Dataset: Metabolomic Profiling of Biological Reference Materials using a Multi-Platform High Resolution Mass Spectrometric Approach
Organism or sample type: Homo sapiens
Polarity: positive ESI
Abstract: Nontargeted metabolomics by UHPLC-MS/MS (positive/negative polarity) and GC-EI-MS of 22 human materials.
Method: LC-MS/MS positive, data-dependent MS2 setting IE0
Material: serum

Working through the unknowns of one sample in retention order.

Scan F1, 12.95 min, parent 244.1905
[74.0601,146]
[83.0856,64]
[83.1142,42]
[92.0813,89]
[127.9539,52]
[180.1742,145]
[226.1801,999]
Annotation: Likely N-Undecanoylglycine, CCCCCCCCCCC(=O)NCC(=O)O or a close isomer (C13H25NO3, [M+H]+).
Peak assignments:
74.0601 C3H8NO+ (C10H18O2 lost)
83.0856 C6H11+ (C7H15NO3 lost)
180.1742 C12H22N+ (CH2O2 + H2O lost)
226.1801 C13H24NO2+ (H2O lost)
Ranked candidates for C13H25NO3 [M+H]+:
79% N-Undecanoylglycine, CCCCCCCCCCC(=O)NCC(=O)O
21% none of these

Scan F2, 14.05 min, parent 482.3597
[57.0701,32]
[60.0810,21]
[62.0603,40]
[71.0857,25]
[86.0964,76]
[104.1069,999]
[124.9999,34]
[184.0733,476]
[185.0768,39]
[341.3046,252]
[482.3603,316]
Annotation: Tentatively the lipid LPC O-16:0 (C24H52NO6P, [M+H]+).
Peak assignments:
62.0603 C2H8NO+
86.0964 C5H12N+
104.1069 C5H14NO+
184.0733 C5H15NO4P+
341.3046 C21H41O3+ (C3H12NO3P lost)
482.3603 precursor

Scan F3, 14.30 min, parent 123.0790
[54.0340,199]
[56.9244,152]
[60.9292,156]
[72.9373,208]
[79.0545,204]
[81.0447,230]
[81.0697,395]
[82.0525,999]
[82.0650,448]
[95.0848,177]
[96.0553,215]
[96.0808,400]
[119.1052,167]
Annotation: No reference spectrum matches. Formula: undetermined. Losses from the precursor: CO to 95.0848, C2H2O to 81.0697. Small ions: 96.0553 C4H6N3+, 82.0650 C5H8N+, 81.0697 C6H9+, 81.0447 C4H5N2+, 79.0545 C6H7+, 54.0340 C3H4N+.

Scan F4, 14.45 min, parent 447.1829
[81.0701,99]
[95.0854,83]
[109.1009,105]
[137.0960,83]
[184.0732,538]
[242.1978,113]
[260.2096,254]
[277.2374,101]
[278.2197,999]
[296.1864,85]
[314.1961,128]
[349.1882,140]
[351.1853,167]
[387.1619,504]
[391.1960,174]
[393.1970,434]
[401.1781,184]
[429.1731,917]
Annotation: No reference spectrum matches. Formula: undetermined. Losses from the precursor: H2O to 429.1731, CH2O2 to 401.1781, C2H4O2 to 387.1619. Small ions: 137.0960 C9H13O+, 109.1009 C8H13+, 95.0854 C7H11+, 81.0701 C6H9+.

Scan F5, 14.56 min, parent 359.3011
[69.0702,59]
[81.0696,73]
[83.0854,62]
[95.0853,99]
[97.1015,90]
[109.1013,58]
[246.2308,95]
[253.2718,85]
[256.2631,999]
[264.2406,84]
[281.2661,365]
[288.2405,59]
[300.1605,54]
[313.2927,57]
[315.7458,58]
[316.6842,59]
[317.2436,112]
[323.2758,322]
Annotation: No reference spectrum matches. Formula: undetermined. Small ions: 109.1013 C8H13+, 97.1015 C7H13+, 95.0853 C7H11+, 83.0854 C6H11+, 81.0696 C6H9+, 69.0702 C5H9+.

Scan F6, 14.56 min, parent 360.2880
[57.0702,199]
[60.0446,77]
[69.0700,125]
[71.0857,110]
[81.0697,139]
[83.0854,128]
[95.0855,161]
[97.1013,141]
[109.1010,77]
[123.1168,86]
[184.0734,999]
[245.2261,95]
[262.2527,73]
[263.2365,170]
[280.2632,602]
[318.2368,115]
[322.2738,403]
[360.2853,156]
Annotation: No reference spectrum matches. Formula: undetermined. Small ions: 123.1168 C9H15+, 109.1010 C8H13+, 97.1013 C7H13+, 95.0855 C7H11+, 83.0854 C6H11+, 81.0697 C6H9+, 71.0857 C5H11+, 69.0700 C5H9+, 60.0446 C2H6NO+, 57.0702 C4H9+.

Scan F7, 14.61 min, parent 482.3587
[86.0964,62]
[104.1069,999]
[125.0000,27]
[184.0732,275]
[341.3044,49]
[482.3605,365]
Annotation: Probably LPC O-16:0, C24H52NO6P, as [M+H]+.
Peak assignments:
86.0964 C5H12N+
104.1069 C5H14NO+
184.0732 C5H15NO4P+
341.3044 C21H41O3+ (C3H12NO3P lost)
482.3605 precursor

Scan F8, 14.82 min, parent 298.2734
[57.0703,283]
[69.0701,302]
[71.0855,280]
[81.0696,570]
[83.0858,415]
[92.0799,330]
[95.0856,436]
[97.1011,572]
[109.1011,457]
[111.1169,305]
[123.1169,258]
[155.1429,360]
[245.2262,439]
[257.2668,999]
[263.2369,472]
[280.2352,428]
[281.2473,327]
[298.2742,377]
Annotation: The ion is C18H36NO2+.
Peak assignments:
57.0703 C4H9+
69.0701 C5H9+
71.0855 C5H11+
81.0696 C6H9+
83.0858 C6H11+
95.0856 C7H11+
97.1011 C7H13+
109.1011 C8H13+ (C10H23NO2 lost)
111.1169 C8H15+ (C10H21NO2 lost)
123.1169 C9H15+ (C9H21NO2 lost)
155.1429 C10H19O+ (C8H17NO lost)
245.2262 C18H29+ (2 H2O + NH3 lost)
263.2369 C18H31O+ (H2O + NH3 lost)
281.2473 C18H33O2+ (NH3 lost)
298.2742 precursor

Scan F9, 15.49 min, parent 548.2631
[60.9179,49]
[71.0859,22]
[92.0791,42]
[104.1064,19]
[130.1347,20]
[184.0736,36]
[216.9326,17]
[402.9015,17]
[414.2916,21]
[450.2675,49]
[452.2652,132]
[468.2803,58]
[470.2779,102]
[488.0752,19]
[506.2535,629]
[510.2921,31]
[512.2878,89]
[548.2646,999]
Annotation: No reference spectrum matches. Formula: undetermined. Losses from the precursor: HCl to 512.2878, C2H2O to 506.2535.

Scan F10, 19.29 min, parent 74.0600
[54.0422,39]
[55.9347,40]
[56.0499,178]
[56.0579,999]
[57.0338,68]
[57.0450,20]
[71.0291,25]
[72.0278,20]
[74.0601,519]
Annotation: C3H8NO+; most likely C3H7NO as [M+H]+. No structure assigned.

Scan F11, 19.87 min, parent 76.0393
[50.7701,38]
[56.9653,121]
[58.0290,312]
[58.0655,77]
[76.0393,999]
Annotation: [M+H]+ of C2H5NO2; a weak lead is Glycine, NCC(=O)O or something close to it. Class: Carboxylic acids and derivatives.
Peak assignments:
58.0290 C2H4NO+ (H2O lost)
76.0393 precursor
Ranked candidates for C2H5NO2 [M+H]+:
38% Glycine, NCC(=O)O
8% 2-hydroxyacetamide, NC(=O)CO
4% Acetohydroxamic acid, CC(=O)NO
50% none of these
